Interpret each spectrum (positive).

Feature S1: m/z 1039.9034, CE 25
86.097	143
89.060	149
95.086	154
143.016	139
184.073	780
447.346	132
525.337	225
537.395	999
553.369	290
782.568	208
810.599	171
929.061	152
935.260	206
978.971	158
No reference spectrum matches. Formula: undetermined. Fragments with one fitting formula: 95.086 C7H11+, 89.060 C4H9O2+, 86.097 C5H12N+.

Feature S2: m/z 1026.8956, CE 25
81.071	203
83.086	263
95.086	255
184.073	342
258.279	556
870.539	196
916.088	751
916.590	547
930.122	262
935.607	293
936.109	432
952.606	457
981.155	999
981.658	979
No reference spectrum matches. Formula: undetermined. Fragments with one fitting formula: 95.086 C7H11+, 83.086 C6H11+, 81.071 C6H9+.

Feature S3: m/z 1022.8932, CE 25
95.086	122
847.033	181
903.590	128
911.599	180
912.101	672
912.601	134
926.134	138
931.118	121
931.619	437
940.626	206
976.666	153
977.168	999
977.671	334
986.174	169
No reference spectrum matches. Formula: undetermined. Fragments with one fitting formula: 95.086 C7H11+.

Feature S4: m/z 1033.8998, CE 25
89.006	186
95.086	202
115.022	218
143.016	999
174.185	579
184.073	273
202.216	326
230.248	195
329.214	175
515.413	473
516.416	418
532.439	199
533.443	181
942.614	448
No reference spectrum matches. Formula: undetermined. Fragments with one fitting formula: 95.086 C7H11+.

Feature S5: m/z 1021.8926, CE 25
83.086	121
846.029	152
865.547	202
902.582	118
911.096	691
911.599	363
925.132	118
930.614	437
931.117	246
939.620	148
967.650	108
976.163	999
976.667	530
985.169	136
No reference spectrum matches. Formula: undetermined. Fragments with one fitting formula: 83.086 C6H11+.

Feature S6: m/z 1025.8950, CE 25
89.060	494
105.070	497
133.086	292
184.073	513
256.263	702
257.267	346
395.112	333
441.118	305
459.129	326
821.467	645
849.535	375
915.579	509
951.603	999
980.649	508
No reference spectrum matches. Formula: undetermined. Fragments with one fitting formula: 105.070 C8H9+, 89.060 C4H9O2+.

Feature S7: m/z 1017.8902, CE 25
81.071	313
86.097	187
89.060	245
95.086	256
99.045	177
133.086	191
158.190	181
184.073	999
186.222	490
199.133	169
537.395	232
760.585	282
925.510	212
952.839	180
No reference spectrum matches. Formula: undetermined. Fragments with one fitting formula: 99.045 C5H7O2+, 95.086 C7H11+, 89.060 C4H9O2+, 86.097 C5H12N+, 81.071 C6H9+.

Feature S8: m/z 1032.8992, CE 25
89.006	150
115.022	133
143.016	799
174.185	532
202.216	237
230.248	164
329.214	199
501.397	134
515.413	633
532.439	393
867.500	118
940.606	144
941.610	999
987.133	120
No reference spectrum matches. Formula: undetermined.

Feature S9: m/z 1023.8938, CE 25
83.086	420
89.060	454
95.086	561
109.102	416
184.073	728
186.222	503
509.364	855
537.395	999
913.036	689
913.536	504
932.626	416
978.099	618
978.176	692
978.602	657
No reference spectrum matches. Formula: undetermined. Fragments with one fitting formula: 109.102 C8H13+, 95.086 C7H11+, 89.060 C4H9O2+, 83.086 C6H11+.

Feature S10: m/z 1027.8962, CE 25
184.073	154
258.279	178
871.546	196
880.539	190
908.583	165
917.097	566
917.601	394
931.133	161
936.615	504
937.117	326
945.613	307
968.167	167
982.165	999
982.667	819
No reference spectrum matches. Formula: undetermined.

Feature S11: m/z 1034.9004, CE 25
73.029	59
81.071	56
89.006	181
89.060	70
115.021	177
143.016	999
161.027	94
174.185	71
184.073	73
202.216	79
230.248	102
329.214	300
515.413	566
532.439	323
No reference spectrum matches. Formula: undetermined. Fragments with one fitting formula: 89.060 C4H9O2+, 81.071 C6H9+, 73.029 C3H5O2+.

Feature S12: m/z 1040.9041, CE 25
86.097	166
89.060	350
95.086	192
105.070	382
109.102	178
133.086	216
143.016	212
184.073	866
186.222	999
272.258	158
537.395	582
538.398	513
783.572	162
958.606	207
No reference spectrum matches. Formula: undetermined. Fragments with one fitting formula: 109.102 C8H13+, 105.070 C8H9+, 95.086 C7H11+, 89.060 C4H9O2+, 86.097 C5H12N+.

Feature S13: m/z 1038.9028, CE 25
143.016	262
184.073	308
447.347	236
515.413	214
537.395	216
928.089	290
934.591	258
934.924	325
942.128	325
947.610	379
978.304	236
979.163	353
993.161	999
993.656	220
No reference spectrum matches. Formula: undetermined.

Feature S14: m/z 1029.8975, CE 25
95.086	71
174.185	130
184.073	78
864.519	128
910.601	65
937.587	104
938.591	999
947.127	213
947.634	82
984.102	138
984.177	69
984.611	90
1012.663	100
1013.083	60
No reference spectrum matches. Formula: undetermined. Fragments with one fitting formula: 95.086 C7H11+.

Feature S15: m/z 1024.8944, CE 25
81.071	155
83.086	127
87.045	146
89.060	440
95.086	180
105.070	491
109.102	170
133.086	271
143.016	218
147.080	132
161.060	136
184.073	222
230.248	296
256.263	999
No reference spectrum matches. Formula: undetermined. Fragments with one fitting formula: 109.102 C8H13+, 105.070 C8H9+, 95.086 C7H11+, 89.060 C4H9O2+, 87.045 C4H7O2+, 83.086 C6H11+, 81.071 C6H9+.

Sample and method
Species: Mus musculus
Instrument: Thermo Q Exactive Plus Orbitrap
Time: 12 weeks
Material: liver
Treatment: 50 nm polystyrene nanoplastic
Dose: 100 mg/kg body weight weekly
This injection: sample source: Liver; chromatography: None (Direct infusion)
Title: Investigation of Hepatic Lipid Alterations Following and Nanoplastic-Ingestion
